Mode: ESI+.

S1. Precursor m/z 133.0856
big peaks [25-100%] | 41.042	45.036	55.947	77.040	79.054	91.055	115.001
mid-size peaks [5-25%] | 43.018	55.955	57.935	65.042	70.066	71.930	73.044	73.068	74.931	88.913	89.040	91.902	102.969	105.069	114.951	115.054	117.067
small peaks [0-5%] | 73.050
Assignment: Ion formula probably C6H13O3+. May be an in-source fragment. Some main peaks are unassigned, so the spectrum may be mixed. Eluted at 214 s.

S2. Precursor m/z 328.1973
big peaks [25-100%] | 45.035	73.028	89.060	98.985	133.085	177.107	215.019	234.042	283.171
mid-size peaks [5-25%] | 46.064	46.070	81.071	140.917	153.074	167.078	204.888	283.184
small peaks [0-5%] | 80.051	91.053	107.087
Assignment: Low-mass fragments fit 89.060 C4H9O2+, 81.071 C6H9+, 73.028 C3H5O2+, 46.064 C2H8N+. Often a marker: 89.060 (polyethylene glycol unit); isomers are possible. Formula: undetermined. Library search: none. Eluted at 170 s.

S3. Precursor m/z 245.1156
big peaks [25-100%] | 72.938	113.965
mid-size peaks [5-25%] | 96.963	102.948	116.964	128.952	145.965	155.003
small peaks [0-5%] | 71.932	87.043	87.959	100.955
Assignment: Ion formula C10H22KO4+; adduct and structure open. Another ion of the same compound would help confirm this. Some main peaks are unassigned, so the spectrum may be mixed. Eluted at 213 s.

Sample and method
Source given for the study: unidentified soil organisms
Instrument: TripleTOF 5600
Method: positive mode, TripleTOF 5600
Material: soil
Project: Nitrogen deposition soil samples
Repository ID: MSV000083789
